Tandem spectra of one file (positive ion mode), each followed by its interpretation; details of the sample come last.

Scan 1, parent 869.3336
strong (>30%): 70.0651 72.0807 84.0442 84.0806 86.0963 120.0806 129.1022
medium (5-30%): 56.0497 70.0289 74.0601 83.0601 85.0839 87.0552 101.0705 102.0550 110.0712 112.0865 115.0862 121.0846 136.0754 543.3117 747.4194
Fragments with one fitting formula: 136.0754 C8H10NO+, 115.0862 C5H11N2O+, 112.0865 C5H10N3+, 110.0712 C5H8N3+, 102.0550 C4H8NO2+, 101.0705 C4H9N2O+, 87.0552 C3H7N2O+, 86.0963 C5H12N+, 84.0806 C5H10N+, 84.0442 C4H6NO+, 83.0601 C4H7N2+, 74.0601 C3H8NO+, 72.0807 C4H10N+, 70.0651 C4H8N+, 70.0289 C3H4NO+, 56.0497 C3H6N+. Often a marker: 136.0754 (tyrosine immonium), 110.0712 (histidine immonium), 86.0963 (leucine or isoleucine immonium); isomers are possible. Formula: undetermined. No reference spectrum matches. RT 281 s.

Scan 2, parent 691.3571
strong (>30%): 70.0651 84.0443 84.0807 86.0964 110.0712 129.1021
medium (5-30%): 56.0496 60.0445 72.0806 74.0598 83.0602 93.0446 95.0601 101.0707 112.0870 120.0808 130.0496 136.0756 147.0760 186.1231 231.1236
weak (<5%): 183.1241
Fragments with one fitting formula: 147.0760 C5H11N2O3+, 136.0756 C8H10NO+, 130.0496 C5H8NO3+, 112.0870 C5H10N3+, 110.0712 C5H8N3+, 101.0707 C4H9N2O+, 95.0601 C5H7N2+, 93.0446 C5H5N2+, 86.0964 C5H12N+, 84.0807 C5H10N+, 84.0443 C4H6NO+, 83.0602 C4H7N2+, 74.0598 C3H8NO+, 72.0806 C4H10N+, 70.0651 C4H8N+, 60.0445 C2H6NO+, 56.0496 C3H6N+. Often a marker: 110.0712 (histidine immonium), 86.0964 (leucine or isoleucine immonium), 84.0807 (lysine or pipecolate immonium); isomers are possible. Formula: undetermined. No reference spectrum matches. RT 230 s.

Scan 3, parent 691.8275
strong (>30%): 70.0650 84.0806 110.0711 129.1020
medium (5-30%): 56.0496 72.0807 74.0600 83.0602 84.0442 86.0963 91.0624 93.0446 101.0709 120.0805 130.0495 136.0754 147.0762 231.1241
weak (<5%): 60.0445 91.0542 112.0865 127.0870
Fragments with one fitting formula: 147.0762 C5H11N2O3+, 136.0754 C8H10NO+, 130.0495 C5H8NO3+, 110.0711 C5H8N3+, 101.0709 C4H9N2O+, 93.0446 C5H5N2+, 86.0963 C5H12N+, 84.0806 C5H10N+, 84.0442 C4H6NO+, 83.0602 C4H7N2+, 74.0600 C3H8NO+, 72.0807 C4H10N+, 70.0650 C4H8N+, 56.0496 C3H6N+. Often a marker: 110.0711 (histidine immonium), 86.0963 (leucine or isoleucine immonium), 84.0806 (lysine or pipecolate immonium); isomers are possible. Formula: undetermined. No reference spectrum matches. RT 230 s.

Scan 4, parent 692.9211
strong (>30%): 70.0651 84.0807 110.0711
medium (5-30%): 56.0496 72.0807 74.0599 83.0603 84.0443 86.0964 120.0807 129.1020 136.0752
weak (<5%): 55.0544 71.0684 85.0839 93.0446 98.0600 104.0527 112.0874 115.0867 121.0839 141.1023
Fragments with one fitting formula: 136.0752 C8H10NO+, 110.0711 C5H8N3+, 86.0964 C5H12N+, 84.0807 C5H10N+, 84.0443 C4H6NO+, 83.0603 C4H7N2+, 74.0599 C3H8NO+, 72.0807 C4H10N+, 70.0651 C4H8N+, 56.0496 C3H6N+. Often a marker: 110.0711 (histidine immonium), 84.0807 (lysine or pipecolate immonium), 70.0651 (proline immonium); isomers are possible. Formula: undetermined. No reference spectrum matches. RT 230 s.

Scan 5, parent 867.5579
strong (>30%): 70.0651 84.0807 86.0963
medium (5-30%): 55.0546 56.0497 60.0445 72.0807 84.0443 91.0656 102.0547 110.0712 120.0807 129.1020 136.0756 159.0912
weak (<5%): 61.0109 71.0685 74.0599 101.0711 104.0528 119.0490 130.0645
Fragments with one fitting formula: 159.0912 C10H11N2+, 136.0756 C8H10NO+, 110.0712 C5H8N3+, 102.0547 C4H8NO2+, 86.0963 C5H12N+, 84.0807 C5H10N+, 84.0443 C4H6NO+, 72.0807 C4H10N+, 70.0651 C4H8N+, 60.0445 C2H6NO+, 56.0497 C3H6N+, 55.0546 C4H7+. Often a marker: 136.0756 (tyrosine immonium), 110.0712 (histidine immonium), 86.0963 (leucine or isoleucine immonium); isomers are possible. Formula: undetermined. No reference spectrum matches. RT 287 s.

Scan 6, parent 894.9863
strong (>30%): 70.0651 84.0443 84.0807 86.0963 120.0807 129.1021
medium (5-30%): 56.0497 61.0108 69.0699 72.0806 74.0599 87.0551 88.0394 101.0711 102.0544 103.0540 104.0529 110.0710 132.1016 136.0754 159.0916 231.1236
Fragments with one fitting formula: 159.0916 C10H11N2+, 136.0754 C8H10NO+, 132.1016 C6H14NO2+, 110.0710 C5H8N3+, 103.0540 C8H7+, 102.0544 C4H8NO2+, 101.0711 C4H9N2O+, 88.0394 C3H6NO2+, 87.0551 C3H7N2O+, 86.0963 C5H12N+, 84.0807 C5H10N+, 84.0443 C4H6NO+, 74.0599 C3H8NO+, 72.0806 C4H10N+, 70.0651 C4H8N+, 69.0699 C5H9+, 56.0497 C3H6N+. Often a marker: 110.0710 (histidine immonium), 86.0963 (leucine or isoleucine immonium), 84.0807 (lysine or pipecolate immonium); isomers are possible. Formula: undetermined. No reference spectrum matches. RT 283 s.

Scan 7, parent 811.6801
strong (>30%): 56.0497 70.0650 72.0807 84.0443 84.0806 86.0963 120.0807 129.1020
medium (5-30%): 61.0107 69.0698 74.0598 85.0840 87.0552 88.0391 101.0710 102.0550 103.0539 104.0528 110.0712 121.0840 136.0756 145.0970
Fragments with one fitting formula: 145.0970 C6H13N2O2+, 136.0756 C8H10NO+, 110.0712 C5H8N3+, 103.0539 C8H7+, 102.0550 C4H8NO2+, 101.0710 C4H9N2O+, 88.0391 C3H6NO2+, 87.0552 C3H7N2O+, 86.0963 C5H12N+, 84.0806 C5H10N+, 84.0443 C4H6NO+, 74.0598 C3H8NO+, 72.0807 C4H10N+, 70.0650 C4H8N+, 69.0698 C5H9+, 56.0497 C3H6N+. Often a marker: 110.0712 (histidine immonium), 86.0963 (leucine or isoleucine immonium), 84.0806 (lysine or pipecolate immonium); isomers are possible. Formula: undetermined. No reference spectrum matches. RT 277 s.

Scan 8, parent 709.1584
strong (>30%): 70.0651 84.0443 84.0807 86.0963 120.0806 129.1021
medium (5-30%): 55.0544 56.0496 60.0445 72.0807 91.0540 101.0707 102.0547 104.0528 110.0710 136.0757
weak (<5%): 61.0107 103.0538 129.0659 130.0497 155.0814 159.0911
Fragments with one fitting formula: 136.0757 C8H10NO+, 110.0710 C5H8N3+, 102.0547 C4H8NO2+, 101.0707 C4H9N2O+, 91.0540 C7H7+, 86.0963 C5H12N+, 84.0807 C5H10N+, 84.0443 C4H6NO+, 72.0807 C4H10N+, 70.0651 C4H8N+, 60.0445 C2H6NO+, 56.0496 C3H6N+, 55.0544 C4H7+. Often a marker: 86.0963 (leucine or isoleucine immonium), 84.0807 (lysine or pipecolate immonium), 84.0443 (glutamate or glutamine fragment); isomers are possible. Formula: undetermined. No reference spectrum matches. RT 261 s.

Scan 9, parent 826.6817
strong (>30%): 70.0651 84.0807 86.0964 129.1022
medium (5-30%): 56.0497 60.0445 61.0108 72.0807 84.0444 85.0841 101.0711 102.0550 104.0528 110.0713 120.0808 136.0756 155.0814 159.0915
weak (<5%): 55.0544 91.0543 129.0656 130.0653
Fragments with one fitting formula: 159.0915 C10H11N2+, 155.0814 C7H11N2O2+, 136.0756 C8H10NO+, 110.0713 C5H8N3+, 102.0550 C4H8NO2+, 101.0711 C4H9N2O+, 86.0964 C5H12N+, 84.0807 C5H10N+, 84.0444 C4H6NO+, 72.0807 C4H10N+, 70.0651 C4H8N+, 60.0445 C2H6NO+, 56.0497 C3H6N+. Often a marker: 110.0713 (histidine immonium), 86.0964 (leucine or isoleucine immonium), 84.0807 (lysine or pipecolate immonium); isomers are possible. Formula: undetermined. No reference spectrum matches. RT 263 s.

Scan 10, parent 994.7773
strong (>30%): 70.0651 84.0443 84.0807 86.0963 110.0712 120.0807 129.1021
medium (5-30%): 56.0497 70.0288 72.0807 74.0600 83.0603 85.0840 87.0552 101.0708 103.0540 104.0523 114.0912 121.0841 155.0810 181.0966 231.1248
Fragments with one fitting formula: 155.0810 C7H11N2O2+, 114.0912 C6H12NO+, 110.0712 C5H8N3+, 103.0540 C8H7+, 101.0708 C4H9N2O+, 87.0552 C3H7N2O+, 86.0963 C5H12N+, 84.0807 C5H10N+, 84.0443 C4H6NO+, 83.0603 C4H7N2+, 74.0600 C3H8NO+, 72.0807 C4H10N+, 70.0651 C4H8N+, 70.0288 C3H4NO+, 56.0497 C3H6N+. Often a marker: 110.0712 (histidine immonium), 86.0963 (leucine or isoleucine immonium), 84.0807 (lysine or pipecolate immonium); isomers are possible. Formula: undetermined. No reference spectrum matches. RT 277 s.

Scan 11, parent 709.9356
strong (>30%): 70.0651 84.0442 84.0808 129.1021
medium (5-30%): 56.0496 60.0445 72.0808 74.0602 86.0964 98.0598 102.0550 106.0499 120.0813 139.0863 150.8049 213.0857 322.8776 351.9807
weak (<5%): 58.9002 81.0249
Fragments with one fitting formula: 139.0863 C7H11N2O+, 106.0499 C3H8NO3+, 102.0550 C4H8NO2+, 98.0598 C5H8NO+, 86.0964 C5H12N+, 84.0808 C5H10N+, 84.0442 C4H6NO+, 74.0602 C3H8NO+, 72.0808 C4H10N+, 70.0651 C4H8N+, 60.0445 C2H6NO+, 56.0496 C3H6N+. Often a marker: 86.0964 (leucine or isoleucine immonium), 84.0808 (lysine or pipecolate immonium), 84.0442 (glutamate or glutamine fragment); isomers are possible. Formula: undetermined. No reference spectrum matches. RT 218 s.

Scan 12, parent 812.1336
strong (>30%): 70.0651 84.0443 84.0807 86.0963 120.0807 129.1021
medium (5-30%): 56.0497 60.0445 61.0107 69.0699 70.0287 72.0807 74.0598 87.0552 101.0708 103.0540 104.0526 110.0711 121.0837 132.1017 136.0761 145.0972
Fragments with one fitting formula: 145.0972 C6H13N2O2+, 136.0761 C8H10NO+, 132.1017 C6H14NO2+, 110.0711 C5H8N3+, 103.0540 C8H7+, 101.0708 C4H9N2O+, 87.0552 C3H7N2O+, 86.0963 C5H12N+, 84.0807 C5H10N+, 84.0443 C4H6NO+, 74.0598 C3H8NO+, 72.0807 C4H10N+, 70.0651 C4H8N+, 70.0287 C3H4NO+, 69.0699 C5H9+, 60.0445 C2H6NO+, 56.0497 C3H6N+. Often a marker: 110.0711 (histidine immonium), 86.0963 (leucine or isoleucine immonium), 84.0807 (lysine or pipecolate immonium); isomers are possible. Formula: undetermined. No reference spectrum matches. RT 275 s.

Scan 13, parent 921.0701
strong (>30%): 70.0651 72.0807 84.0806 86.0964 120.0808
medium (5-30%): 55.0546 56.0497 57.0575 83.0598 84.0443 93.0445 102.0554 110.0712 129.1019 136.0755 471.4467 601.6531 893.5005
Fragments with one fitting formula: 136.0755 C8H10NO+, 110.0712 C5H8N3+, 102.0554 C4H8NO2+, 93.0445 C5H5N2+, 86.0964 C5H12N+, 84.0806 C5H10N+, 84.0443 C4H6NO+, 83.0598 C4H7N2+, 72.0807 C4H10N+, 70.0651 C4H8N+, 56.0497 C3H6N+, 55.0546 C4H7+. Often a marker: 136.0755 (tyrosine immonium), 110.0712 (histidine immonium), 86.0964 (leucine or isoleucine immonium); isomers are possible. Formula: undetermined. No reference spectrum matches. RT 286 s.

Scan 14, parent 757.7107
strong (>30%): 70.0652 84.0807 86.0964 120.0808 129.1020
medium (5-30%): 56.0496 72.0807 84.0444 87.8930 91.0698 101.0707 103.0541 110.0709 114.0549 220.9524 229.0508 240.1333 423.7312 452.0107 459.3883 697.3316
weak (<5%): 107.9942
Fragments with one fitting formula: 114.0549 C5H8NO2+, 110.0709 C5H8N3+, 103.0541 C8H7+, 101.0707 C4H9N2O+, 86.0964 C5H12N+, 84.0807 C5H10N+, 84.0444 C4H6NO+, 72.0807 C4H10N+, 70.0652 C4H8N+, 56.0496 C3H6N+. Often a marker: 86.0964 (leucine or isoleucine immonium), 84.0807 (lysine or pipecolate immonium), 84.0444 (glutamate or glutamine fragment); isomers are possible. Formula: undetermined. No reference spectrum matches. RT 262 s.

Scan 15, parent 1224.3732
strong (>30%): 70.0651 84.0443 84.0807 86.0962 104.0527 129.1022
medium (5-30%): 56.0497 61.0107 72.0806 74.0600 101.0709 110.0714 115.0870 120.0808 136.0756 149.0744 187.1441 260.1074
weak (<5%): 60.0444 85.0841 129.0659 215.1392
Fragments with one fitting formula: 136.0756 C8H10NO+, 115.0870 C5H11N2O+, 110.0714 C5H8N3+, 101.0709 C4H9N2O+, 86.0962 C5H12N+, 84.0807 C5H10N+, 84.0443 C4H6NO+, 74.0600 C3H8NO+, 72.0806 C4H10N+, 70.0651 C4H8N+, 56.0497 C3H6N+. Often a marker: 110.0714 (histidine immonium), 86.0962 (leucine or isoleucine immonium), 84.0807 (lysine or pipecolate immonium); isomers are possible. Formula: undetermined. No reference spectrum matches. RT 264 s.

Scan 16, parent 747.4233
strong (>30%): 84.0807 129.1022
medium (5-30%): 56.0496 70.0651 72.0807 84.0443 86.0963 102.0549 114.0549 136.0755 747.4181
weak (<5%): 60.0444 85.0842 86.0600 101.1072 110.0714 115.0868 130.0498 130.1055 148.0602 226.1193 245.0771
Fragments with one fitting formula: 136.0755 C8H10NO+, 114.0549 C5H8NO2+, 102.0549 C4H8NO2+, 86.0963 C5H12N+, 84.0807 C5H10N+, 84.0443 C4H6NO+, 72.0807 C4H10N+, 70.0651 C4H8N+, 56.0496 C3H6N+. Often a marker: 86.0963 (leucine or isoleucine immonium), 84.0807 (lysine or pipecolate immonium), 84.0443 (glutamate or glutamine fragment); isomers are possible. Formula: undetermined. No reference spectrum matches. RT 208 s.

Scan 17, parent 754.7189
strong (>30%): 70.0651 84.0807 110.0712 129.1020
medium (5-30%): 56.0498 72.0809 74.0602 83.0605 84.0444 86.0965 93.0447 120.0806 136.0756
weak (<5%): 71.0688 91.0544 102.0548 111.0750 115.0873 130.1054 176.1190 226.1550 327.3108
Best ion formula, uncertain: C52H93NNa+. RT 229 s.
Peak assignments: 56.0498 C3H6N+; 70.0651 C4H8N+; 72.0809 C4H10N+; 84.0807 C5H10N+; 86.0965 C5H12N+

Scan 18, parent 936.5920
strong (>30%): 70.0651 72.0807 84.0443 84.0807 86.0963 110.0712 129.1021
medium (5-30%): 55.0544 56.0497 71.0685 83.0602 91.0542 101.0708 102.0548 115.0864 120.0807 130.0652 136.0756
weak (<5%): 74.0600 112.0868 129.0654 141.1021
Fragments with one fitting formula: 136.0756 C8H10NO+, 130.0652 C9H8N+, 115.0864 C5H11N2O+, 110.0712 C5H8N3+, 102.0548 C4H8NO2+, 101.0708 C4H9N2O+, 91.0542 C7H7+, 86.0963 C5H12N+, 84.0807 C5H10N+, 84.0443 C4H6NO+, 83.0602 C4H7N2+, 72.0807 C4H10N+, 70.0651 C4H8N+, 56.0497 C3H6N+, 55.0544 C4H7+. Often a marker: 136.0756 (tyrosine immonium), 110.0712 (histidine immonium), 86.0963 (leucine or isoleucine immonium); isomers are possible. Formula: undetermined. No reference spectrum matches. RT 286 s.

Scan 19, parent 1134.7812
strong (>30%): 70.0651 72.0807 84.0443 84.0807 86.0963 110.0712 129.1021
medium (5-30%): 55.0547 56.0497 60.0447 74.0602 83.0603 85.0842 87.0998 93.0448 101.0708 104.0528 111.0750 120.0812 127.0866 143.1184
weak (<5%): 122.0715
Fragments with one fitting formula: 127.0866 C6H11N2O+, 110.0712 C5H8N3+, 101.0708 C4H9N2O+, 93.0448 C5H5N2+, 86.0963 C5H12N+, 84.0807 C5H10N+, 84.0443 C4H6NO+, 83.0603 C4H7N2+, 74.0602 C3H8NO+, 72.0807 C4H10N+, 70.0651 C4H8N+, 60.0447 C2H6NO+, 56.0497 C3H6N+, 55.0547 C4H7+. Often a marker: 110.0712 (histidine immonium), 86.0963 (leucine or isoleucine immonium), 84.0807 (lysine or pipecolate immonium); isomers are possible. Formula: undetermined. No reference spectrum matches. RT 248 s.

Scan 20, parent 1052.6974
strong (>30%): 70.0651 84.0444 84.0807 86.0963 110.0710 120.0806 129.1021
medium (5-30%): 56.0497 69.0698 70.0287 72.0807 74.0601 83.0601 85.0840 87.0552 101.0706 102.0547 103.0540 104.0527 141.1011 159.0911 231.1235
Fragments with one fitting formula: 159.0911 C10H11N2+, 110.0710 C5H8N3+, 103.0540 C8H7+, 102.0547 C4H8NO2+, 101.0706 C4H9N2O+, 87.0552 C3H7N2O+, 86.0963 C5H12N+, 84.0807 C5H10N+, 84.0444 C4H6NO+, 83.0601 C4H7N2+, 74.0601 C3H8NO+, 72.0807 C4H10N+, 70.0651 C4H8N+, 70.0287 C3H4NO+, 69.0698 C5H9+, 56.0497 C3H6N+. Often a marker: 110.0710 (histidine immonium), 86.0963 (leucine or isoleucine immonium), 84.0807 (lysine or pipecolate immonium); isomers are possible. Formula: undetermined. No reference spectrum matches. RT 280 s.

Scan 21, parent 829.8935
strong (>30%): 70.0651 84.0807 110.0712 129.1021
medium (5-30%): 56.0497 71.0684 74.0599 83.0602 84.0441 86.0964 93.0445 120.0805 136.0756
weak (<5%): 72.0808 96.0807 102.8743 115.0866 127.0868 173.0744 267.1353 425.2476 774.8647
Fragments with one fitting formula: 136.0756 C8H10NO+, 110.0712 C5H8N3+, 93.0445 C5H5N2+, 86.0964 C5H12N+, 84.0807 C5H10N+, 84.0441 C4H6NO+, 83.0602 C4H7N2+, 74.0599 C3H8NO+, 70.0651 C4H8N+, 56.0497 C3H6N+. Often a marker: 110.0712 (histidine immonium), 84.0807 (lysine or pipecolate immonium), 70.0651 (proline immonium); isomers are possible. Formula: undetermined. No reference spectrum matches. RT 230 s.

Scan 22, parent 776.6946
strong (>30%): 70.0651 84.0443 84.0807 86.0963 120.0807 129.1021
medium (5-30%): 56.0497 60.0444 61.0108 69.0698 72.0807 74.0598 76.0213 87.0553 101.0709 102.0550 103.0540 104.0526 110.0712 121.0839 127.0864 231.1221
Fragments with one fitting formula: 127.0864 C6H11N2O+, 110.0712 C5H8N3+, 103.0540 C8H7+, 102.0550 C4H8NO2+, 101.0709 C4H9N2O+, 87.0553 C3H7N2O+, 86.0963 C5H12N+, 84.0807 C5H10N+, 84.0443 C4H6NO+, 74.0598 C3H8NO+, 72.0807 C4H10N+, 70.0651 C4H8N+, 69.0698 C5H9+, 60.0444 C2H6NO+, 56.0497 C3H6N+. Often a marker: 110.0712 (histidine immonium), 86.0963 (leucine or isoleucine immonium), 84.0807 (lysine or pipecolate immonium); isomers are possible. Formula: undetermined. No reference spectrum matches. RT 274 s.

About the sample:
Source: Mus musculus
Mass spectrometer: Q Exactive
Material: feces
Extract: 70% methanol
Genotype: Baat knockout
Data set: BAAT knockout mouse metabolome
Keywords: Mouse, bile acid, BAAT
Accession: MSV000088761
